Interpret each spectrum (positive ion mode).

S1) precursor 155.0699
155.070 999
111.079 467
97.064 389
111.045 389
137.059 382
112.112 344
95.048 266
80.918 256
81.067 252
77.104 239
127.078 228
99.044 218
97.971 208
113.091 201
Best ion formula, uncertain: C8H11O3+. Retention 107 s.

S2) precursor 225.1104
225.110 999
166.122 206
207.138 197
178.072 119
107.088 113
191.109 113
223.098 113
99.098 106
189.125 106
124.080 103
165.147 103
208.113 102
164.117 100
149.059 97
Best ion formula, uncertain: C10H18NaO4+. The call may need more than this one scan. Retention 109 s.

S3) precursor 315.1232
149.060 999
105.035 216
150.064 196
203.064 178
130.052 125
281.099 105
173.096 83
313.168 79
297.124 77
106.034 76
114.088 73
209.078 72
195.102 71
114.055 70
[M+H]+ of C18H18O5; a weak lead is Diethylene glycol dibenzoate, O=C(OCCOCCOC(=O)c1ccccc1)c1ccccc1 or something close to it. (p = 0.57). Retention 119 s.
Assigned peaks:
m/z 149.060 C9H9O2+
m/z 173.096 C12H13O+
m/z 195.102 C11H15O3+
Candidates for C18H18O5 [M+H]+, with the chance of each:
Diethylene glycol dibenzoate, O=C(OCCOCCOC(=O)c1ccccc1)c1ccccc1, p=0.43
other, p=0.57

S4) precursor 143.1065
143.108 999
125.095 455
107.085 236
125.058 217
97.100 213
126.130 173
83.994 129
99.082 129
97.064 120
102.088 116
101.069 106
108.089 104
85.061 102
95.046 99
Ion formula C8H15O2+; adduct and structure open. Retention 122 s.

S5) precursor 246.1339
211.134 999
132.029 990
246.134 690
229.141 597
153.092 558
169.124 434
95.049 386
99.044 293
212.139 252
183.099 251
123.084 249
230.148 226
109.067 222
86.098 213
Best ion formula, uncertain: C11H20NO5+. Some main peaks are unassigned, so the spectrum may be mixed. Retention 126 s.

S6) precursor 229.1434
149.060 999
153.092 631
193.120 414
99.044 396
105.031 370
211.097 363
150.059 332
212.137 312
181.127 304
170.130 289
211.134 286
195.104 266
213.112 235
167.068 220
Best ion formula, uncertain: C12H21O4+. Some main peaks are unassigned, so the spectrum may be mixed. Retention 127 s.

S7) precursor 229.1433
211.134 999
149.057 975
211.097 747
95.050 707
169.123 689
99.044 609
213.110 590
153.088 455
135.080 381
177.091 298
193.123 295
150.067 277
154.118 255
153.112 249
Ion formula C12H21O4+; adduct and structure open. Retention 129 s.

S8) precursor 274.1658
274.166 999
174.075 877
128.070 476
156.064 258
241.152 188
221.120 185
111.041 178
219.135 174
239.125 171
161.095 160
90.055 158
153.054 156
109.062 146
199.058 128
Best ion formula, uncertain: C13H24NO5+. The call may need more than this one scan. Retention 132 s.

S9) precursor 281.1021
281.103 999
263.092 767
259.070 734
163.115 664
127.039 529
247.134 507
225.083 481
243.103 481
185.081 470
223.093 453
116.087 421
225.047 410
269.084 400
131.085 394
Best ion formula, uncertain: C14H17O6+. Some main peaks are unassigned, so the spectrum may be mixed. Retention 137 s.

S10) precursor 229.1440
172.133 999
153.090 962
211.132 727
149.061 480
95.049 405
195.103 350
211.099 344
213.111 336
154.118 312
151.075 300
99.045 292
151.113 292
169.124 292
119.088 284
Best ion formula, uncertain: C12H21O4+. Retention 145 s.

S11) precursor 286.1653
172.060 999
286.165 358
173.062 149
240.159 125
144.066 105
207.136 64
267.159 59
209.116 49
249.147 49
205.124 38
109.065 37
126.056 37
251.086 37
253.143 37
Best ion formula, uncertain: C14H24NO5+. This scan alone may not settle the call. (p = 0.65). Retention 149 s.
Assigned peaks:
m/z 144.066 C6H10NO3+
m/z 172.060 C7H10NO4+
m/z 240.159 C13H22NO3+ loss of CH2O2
m/z 286.165 C14H24NO5+ precursor

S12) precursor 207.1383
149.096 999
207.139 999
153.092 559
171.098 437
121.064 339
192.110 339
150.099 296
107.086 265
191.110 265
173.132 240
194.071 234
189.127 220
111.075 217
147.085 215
Ion formula C13H19O2+; adduct and structure open. Retention 150 s.

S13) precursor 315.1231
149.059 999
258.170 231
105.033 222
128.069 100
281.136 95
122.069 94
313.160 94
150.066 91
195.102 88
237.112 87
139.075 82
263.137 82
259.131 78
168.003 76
C18H19O5+; most likely C18H18O5 as [M+H]+. No structure assigned. (p = 0.83). Retention 151 s.
Assigned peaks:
m/z 105.033 C7H5O+
m/z 139.075 C8H11O2+
m/z 149.059 C9H9O2+
m/z 195.102 C11H15O3+
m/z 259.131 C16H19O3+ loss of C2O2
Candidates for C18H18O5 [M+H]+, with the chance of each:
Diethylene glycol dibenzoate, O=C(OCCOCCOC(=O)c1ccccc1)c1ccccc1, p=0.34
other, p=0.66

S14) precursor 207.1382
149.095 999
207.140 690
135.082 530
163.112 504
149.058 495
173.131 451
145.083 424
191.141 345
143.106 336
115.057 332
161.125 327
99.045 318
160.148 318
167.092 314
By mass alone: 99.045 C5H7O2+. Formula: undetermined. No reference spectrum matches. Retention 154 s.

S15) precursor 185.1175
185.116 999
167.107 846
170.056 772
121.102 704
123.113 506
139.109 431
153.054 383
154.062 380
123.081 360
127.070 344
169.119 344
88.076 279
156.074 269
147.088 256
Ion formula C10H17O3+; adduct and structure open. Some main peaks are unassigned, so the spectrum may be mixed. Retention 157 s.

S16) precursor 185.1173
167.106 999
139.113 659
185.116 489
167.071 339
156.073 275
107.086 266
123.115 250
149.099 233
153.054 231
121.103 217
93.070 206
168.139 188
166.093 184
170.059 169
C10H17O3+; most likely C10H16O3 as [M+H]+. No structure assigned. Retention 159 s.

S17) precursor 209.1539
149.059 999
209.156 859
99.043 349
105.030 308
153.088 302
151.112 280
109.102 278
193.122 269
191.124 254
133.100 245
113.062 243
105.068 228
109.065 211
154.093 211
By mass alone: 109.065 C7H9O+. Formula: undetermined. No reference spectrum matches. Retention 160 s.

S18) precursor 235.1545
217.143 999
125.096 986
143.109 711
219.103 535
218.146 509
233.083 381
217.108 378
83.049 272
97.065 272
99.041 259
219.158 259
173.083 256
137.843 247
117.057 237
Ion formula C11H23O5+; adduct and structure open. This scan alone may not settle the call. Some main peaks are unassigned, so the spectrum may be mixed. Retention 165 s.

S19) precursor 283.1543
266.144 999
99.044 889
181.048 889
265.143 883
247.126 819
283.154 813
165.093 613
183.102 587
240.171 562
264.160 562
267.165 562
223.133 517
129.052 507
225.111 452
C15H23O5+; most likely C15H22O5 as [M+H]+. No structure assigned. Retention 177 s.

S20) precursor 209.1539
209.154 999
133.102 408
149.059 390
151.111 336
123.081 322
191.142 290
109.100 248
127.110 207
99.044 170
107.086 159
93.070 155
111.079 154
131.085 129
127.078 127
C13H21O2+; most likely C13H20O2 as [M+H]+. No structure assigned. Retention 180 s.

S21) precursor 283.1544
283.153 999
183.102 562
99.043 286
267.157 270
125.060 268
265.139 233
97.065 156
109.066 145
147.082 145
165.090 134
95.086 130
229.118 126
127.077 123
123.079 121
C15H23O5+; most likely C15H22O5 as [M+H]+. No structure assigned. Retention 191 s.

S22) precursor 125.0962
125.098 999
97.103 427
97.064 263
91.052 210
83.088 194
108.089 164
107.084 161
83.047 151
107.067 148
Ion formula C8H13O+; adduct and structure open. This scan alone may not settle the call. Retention 204 s.

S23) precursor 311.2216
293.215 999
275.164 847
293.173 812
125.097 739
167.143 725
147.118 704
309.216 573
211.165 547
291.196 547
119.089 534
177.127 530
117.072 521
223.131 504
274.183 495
Best ion formula, uncertain: C18H31O4+. Some main peaks are unassigned, so the spectrum may be mixed. Retention 207 s.

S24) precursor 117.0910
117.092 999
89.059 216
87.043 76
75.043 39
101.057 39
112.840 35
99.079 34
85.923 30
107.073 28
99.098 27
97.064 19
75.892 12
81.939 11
Ion formula C6H13O2+; adduct and structure open. This scan alone may not settle the call. Retention 210 s.

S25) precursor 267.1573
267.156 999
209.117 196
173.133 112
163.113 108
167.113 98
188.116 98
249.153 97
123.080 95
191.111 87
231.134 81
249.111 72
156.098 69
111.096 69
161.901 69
Best ion formula, uncertain: C13H24NaO4+. Retention 213 s.

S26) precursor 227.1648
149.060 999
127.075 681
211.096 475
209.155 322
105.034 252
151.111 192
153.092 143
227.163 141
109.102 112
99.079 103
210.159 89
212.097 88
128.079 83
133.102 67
C13H23O3+; most likely C13H22O3 as [M+H]+. No structure assigned. Retention 215 s.

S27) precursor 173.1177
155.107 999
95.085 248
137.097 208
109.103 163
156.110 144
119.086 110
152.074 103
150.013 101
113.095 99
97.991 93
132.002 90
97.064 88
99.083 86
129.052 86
C9H17O3+; most likely C9H16O3 as [M+H]+. No structure assigned. This scan alone may not settle the call. (p = 0.83). Retention 229 s.
Assigned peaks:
m/z 95.085 C7H11+ loss of C2H6O3
m/z 97.064 C6H9O+ loss of C3H8O2
m/z 113.095 C7H13O+ loss of C2H4O2
m/z 119.086 C9H11+ loss of 3 H2O
m/z 155.107 C9H15O2+ loss of H2O

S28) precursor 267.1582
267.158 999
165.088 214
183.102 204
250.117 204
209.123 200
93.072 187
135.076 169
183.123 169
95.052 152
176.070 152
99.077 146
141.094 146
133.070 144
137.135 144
Best ion formula, uncertain: C13H24NaO4+. This scan alone may not settle the call. Some main peaks are unassigned, so the spectrum may be mixed. Retention 230 s.

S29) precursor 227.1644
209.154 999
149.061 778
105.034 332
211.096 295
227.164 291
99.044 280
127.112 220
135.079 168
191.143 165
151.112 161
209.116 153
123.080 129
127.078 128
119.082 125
Ion formula C13H23O3+; adduct and structure open. This scan alone may not settle the call. (p = 0.93). Retention 253 s.
Assigned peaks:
m/z 99.044 C5H7O2+
m/z 105.034 C7H5O+
m/z 123.080 C8H11O+
m/z 127.112 C8H15O+
m/z 151.112 C10H15O+ loss of C3H8O2
m/z 191.143 C13H19O+ loss of 2 H2O
m/z 209.154 C13H21O2+ loss of H2O
m/z 227.164 C13H23O3+ precursor

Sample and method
Source: Homo sapiens
MS platform: maXis
Preparation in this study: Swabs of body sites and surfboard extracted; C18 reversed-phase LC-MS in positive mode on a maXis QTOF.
Study design: Skin and surface swab metabolomics of surfers sampled, covering body sites and the surfboard. The design compares body site and surfboard across volunteers.
This injection: method: C18 reversed phase, positive mode, maXis; material: skin swab: Mouth
Data set: Surferbiome Ireland
MassIVE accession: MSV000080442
